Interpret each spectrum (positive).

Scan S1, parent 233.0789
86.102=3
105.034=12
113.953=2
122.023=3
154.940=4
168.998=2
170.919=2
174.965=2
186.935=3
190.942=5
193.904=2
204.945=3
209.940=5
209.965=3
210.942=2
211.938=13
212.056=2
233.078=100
Best ion formula, uncertain: C11H14NaO4+. This ion alone may not settle the call. Elutes at 11.2 min.

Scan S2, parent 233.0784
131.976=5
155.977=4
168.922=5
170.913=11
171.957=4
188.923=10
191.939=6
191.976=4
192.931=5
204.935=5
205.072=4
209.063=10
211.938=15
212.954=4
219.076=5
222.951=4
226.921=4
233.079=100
Best ion formula, uncertain: C11H14NaO4+. This ion alone may not settle the call. Elutes at 11.3 min.

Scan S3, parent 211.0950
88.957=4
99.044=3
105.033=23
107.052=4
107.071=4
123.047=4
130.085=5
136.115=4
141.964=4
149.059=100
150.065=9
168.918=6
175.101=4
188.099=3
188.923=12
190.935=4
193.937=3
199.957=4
Tentatively 2-(2-Hydroxyethoxy)ethyl benzoate, O=C(OCCOCCO)c1ccccc1 (C11H14O4, [M+H]+). A better scan would help confirm this. Elutes at 11.3 min.
Fragment ions: 149.059: C9H9O2+ (C2H6O2 lost) | 105.033: C7H5O+
Possible structures for C11H14O4 [M+H]+ (probability): 2-(2-Hydroxyethoxy)ethyl benzoate, O=C(OCCOCCO)c1ccccc1 (0.69) | other (0.31)

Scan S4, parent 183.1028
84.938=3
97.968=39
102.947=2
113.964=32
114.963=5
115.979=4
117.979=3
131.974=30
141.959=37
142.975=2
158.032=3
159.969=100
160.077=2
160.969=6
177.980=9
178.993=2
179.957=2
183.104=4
Reads as inorganic or metal-containing ion. Elutes at 11.4 min.

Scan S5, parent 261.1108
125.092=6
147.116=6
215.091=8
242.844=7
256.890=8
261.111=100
Best ion formula, uncertain: C15H17O4+. A better scan would help confirm this. Elutes at 11.4 min.

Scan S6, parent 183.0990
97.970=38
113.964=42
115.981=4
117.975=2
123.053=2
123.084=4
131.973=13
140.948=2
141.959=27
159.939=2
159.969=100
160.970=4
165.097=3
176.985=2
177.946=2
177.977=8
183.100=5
Reads as inorganic or metal-containing ion. Elutes at 11.4 min.

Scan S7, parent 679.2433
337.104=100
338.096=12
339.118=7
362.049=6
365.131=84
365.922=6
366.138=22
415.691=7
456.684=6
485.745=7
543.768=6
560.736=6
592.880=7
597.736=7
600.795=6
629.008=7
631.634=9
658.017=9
Likely formula C35H34N8O5S ([M+H]+, ion C35H35N8O5S+). Elutes at 11.5 min.
Possible structures for C35H34N8O5S [M+H]+ (probability): [C-]#[N+]C(=Cc1cc2c(s1)-c1ccc(N(C)CCOC(=O)NCc3ccc(COc4nc(N)nc5nc[nH]c45)cc3)cc1C2(C)C)C(=O)OC (0.31) | COC(=O)C(C#N)=Cc1cc2c(s1)-c1ccc(N(C)CCOC(=O)NCc3ccc(COc4nc(N)nc5nc[nH]c45)cc3)cc1C2(C)C (0.11) | other (0.58)

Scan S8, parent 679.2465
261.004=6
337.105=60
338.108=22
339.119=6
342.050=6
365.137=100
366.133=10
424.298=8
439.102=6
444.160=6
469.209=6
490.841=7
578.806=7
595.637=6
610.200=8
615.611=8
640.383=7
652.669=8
Likely formula C35H34N8O5S ([M+H]+, ion C35H35N8O5S+). A better scan would help confirm this. Elutes at 11.6 min.
Fragment ions: 469.209: C25H25N8O2+
Possible structures for C35H34N8O5S [M+H]+ (probability): [C-]#[N+]C(=Cc1cc2c(s1)-c1ccc(N(C)CCOC(=O)NCc3ccc(COc4nc(N)nc5nc[nH]c45)cc3)cc1C2(C)C)C(=O)OC (0.21) | COC(=O)C(C#N)=Cc1cc2c(s1)-c1ccc(N(C)CCOC(=O)NCc3ccc(COc4nc(N)nc5nc[nH]c45)cc3)cc1C2(C)C (0.12) | other (0.67)

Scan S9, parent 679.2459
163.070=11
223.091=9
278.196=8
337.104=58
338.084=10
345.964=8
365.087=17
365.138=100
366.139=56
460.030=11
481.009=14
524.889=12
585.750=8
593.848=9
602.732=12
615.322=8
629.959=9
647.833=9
Best ion formula, uncertain: C35H35N8O5S+. Elutes at 11.6 min.
Fragment ions: 338.084: C19H16NO3S+ | 163.070: C5H11N2O4+
Possible structures for C35H34N8O5S [M+H]+ (probability): [C-]#[N+]C(=Cc1cc2c(s1)-c1ccc(N(C)CCOC(=O)NCc3ccc(COc4nc(N)nc5nc[nH]c45)cc3)cc1C2(C)C)C(=O)OC (0.19) | COC(=O)C(C#N)=Cc1cc2c(s1)-c1ccc(N(C)CCOC(=O)NCc3ccc(COc4nc(N)nc5nc[nH]c45)cc3)cc1C2(C)C (0.08) | other (0.73)

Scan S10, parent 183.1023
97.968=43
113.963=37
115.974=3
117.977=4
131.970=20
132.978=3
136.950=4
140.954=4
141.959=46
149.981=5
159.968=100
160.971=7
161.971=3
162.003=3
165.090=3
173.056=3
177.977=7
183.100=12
Reads as inorganic or metal-containing ion. Elutes at 11.6 min.

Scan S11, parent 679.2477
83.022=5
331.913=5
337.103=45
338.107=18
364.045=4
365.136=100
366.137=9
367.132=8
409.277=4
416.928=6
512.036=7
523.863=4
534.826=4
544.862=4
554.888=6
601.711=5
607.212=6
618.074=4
Best ion formula, uncertain: C35H35N8O5S+. A better scan would help confirm this. Elutes at 11.8 min.
Fragment ions: 607.212: C33H31N6O4S+ (C2H4N2O lost)
Possible structures for C35H34N8O5S [M+H]+ (probability): [C-]#[N+]C(=Cc1cc2c(s1)-c1ccc(N(C)CCOC(=O)NCc3ccc(COc4nc(N)nc5nc[nH]c45)cc3)cc1C2(C)C)C(=O)OC (0.19) | COC(=O)C(C#N)=Cc1cc2c(s1)-c1ccc(N(C)CCOC(=O)NCc3ccc(COc4nc(N)nc5nc[nH]c45)cc3)cc1C2(C)C (0.09) | other (0.72)

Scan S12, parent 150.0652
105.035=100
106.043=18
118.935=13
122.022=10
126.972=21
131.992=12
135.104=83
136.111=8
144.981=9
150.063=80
Best ion formula, uncertain: C7H8N3O+. A better scan would help confirm this. Elutes at 11.8 min.

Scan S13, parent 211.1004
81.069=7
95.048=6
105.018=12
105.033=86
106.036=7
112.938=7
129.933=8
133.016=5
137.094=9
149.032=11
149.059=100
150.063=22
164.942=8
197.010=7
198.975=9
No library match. No formula scored well. Low-mass fragments fit 81.069 C6H9+. Elutes at 12.2 min.

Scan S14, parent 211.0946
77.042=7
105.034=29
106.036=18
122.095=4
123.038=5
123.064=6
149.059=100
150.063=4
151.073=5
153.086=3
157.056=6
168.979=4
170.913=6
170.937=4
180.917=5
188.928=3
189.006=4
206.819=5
Best ion formula, uncertain: C9H16NaO4+. A better scan would help confirm this. Elutes at 12.4 min.

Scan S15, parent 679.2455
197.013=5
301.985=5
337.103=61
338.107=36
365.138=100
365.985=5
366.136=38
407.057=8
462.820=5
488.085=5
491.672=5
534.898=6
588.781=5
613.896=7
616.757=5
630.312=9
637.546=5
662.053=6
Best ion formula, uncertain: C35H35N8O5S+. A better scan would help confirm this. Elutes at 12.4 min.
Fragment ions: 197.013: C6H5N4O2S+
Possible structures for C35H34N8O5S [M+H]+ (probability): [C-]#[N+]C(=Cc1cc2c(s1)-c1ccc(N(C)CCOC(=O)NCc3ccc(COc4nc(N)nc5nc[nH]c45)cc3)cc1C2(C)C)C(=O)OC (0.13) | COC(=O)C(C#N)=Cc1cc2c(s1)-c1ccc(N(C)CCOC(=O)NCc3ccc(COc4nc(N)nc5nc[nH]c45)cc3)cc1C2(C)C (0.06) | other (0.81)

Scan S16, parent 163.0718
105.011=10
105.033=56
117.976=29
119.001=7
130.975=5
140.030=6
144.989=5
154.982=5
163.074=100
Best ion formula, uncertain: C8H12NaO2+. A better scan would help confirm this. Elutes at 12.4 min.

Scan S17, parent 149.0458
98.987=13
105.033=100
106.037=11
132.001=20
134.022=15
Best ion formula, uncertain: C6H5N4O+. A better scan would help confirm this. Elutes at 12.5 min.

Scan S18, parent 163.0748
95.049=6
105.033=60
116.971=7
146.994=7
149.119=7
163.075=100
Likely formula C10H10O2 ([M+H]+, ion C10H11O2+). Elutes at 12.5 min.
Fragment ions: 163.075: precursor | 105.033: C7H5O+ (C3H6O lost) | 95.049: C6H7O+ (C4H4O lost)
Possible structures for C10H10O2 [M+H]+ (probability): Benzoylacetone, CC(=O)CC(=O)c1ccccc1 (0.30) | Allyl benzoate, C=CCOC(=O)c1ccccc1 (0.21) | 1-(7-methoxycyclohepta-1,3,4,6-tetraen-1-yl)ethanone, COC1=CC=C=CC=C1C(C)=O (0.13) | other (0.36)

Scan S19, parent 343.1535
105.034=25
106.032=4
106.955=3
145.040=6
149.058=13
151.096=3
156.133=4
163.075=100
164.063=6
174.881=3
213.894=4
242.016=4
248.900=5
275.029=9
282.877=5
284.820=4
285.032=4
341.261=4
Likely Di(propylene glycol) dibenzoate, CC(COCC(C)OC(=O)c1ccccc1)OC(=O)c1ccccc1 (C20H22O5, [M+H]+). Elutes at 12.6 min.
Fragment ions: 163.075: C10H11O2+ (*CC(C)OC(=O)c1ccccc1) | 105.034: C7H5O+ benzoyl
Possible structures for C20H22O5 [M+H]+ (probability): Di(propylene glycol) dibenzoate, CC(COCC(C)OC(=O)c1ccccc1)OC(=O)c1ccccc1 (0.76) | 3-(3-benzoyloxypropoxy)propyl benzoate, O=C(OCCCOCCCOC(=O)c1ccccc1)c1ccccc1 (0.08) | 2-(2-benzoyloxypropoxy)propyl benzoate, CC(COC(=O)c1ccccc1)OCC(C)OC(=O)c1ccccc1 (0.06) | other (0.10)

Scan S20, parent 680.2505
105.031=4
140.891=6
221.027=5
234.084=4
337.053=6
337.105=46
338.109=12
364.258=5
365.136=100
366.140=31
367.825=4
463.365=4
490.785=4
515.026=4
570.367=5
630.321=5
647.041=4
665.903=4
Best ion formula, uncertain: C35H35N8O5S+. The selected precursor is its M+1 isotope peak. Elutes at 12.7 min.

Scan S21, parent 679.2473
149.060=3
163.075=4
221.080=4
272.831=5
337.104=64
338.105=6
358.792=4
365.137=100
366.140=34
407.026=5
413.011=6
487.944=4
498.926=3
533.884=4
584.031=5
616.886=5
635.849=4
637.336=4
Best ion formula, uncertain: C35H35N8O5S+. A better scan would help confirm this. Elutes at 12.7 min.
Possible structures for C35H34N8O5S [M+H]+ (probability): [C-]#[N+]C(=Cc1cc2c(s1)-c1ccc(N(C)CCOC(=O)NCc3ccc(COc4nc(N)nc5nc[nH]c45)cc3)cc1C2(C)C)C(=O)OC (0.19) | COC(=O)C(C#N)=Cc1cc2c(s1)-c1ccc(N(C)CCOC(=O)NCc3ccc(COc4nc(N)nc5nc[nH]c45)cc3)cc1C2(C)C (0.07) | other (0.74)

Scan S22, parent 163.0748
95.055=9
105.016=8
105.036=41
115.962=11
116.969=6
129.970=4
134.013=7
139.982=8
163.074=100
Best ion formula, uncertain: C10H11O2+. A better scan would help confirm this. Elutes at 13.0 min.

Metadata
Source: Homo sapiens
Mass spectrometer: maXis
Sample metadata: material: feces
Study: Danone fermentation study
Tags: fecal, fermentation, fermented foods
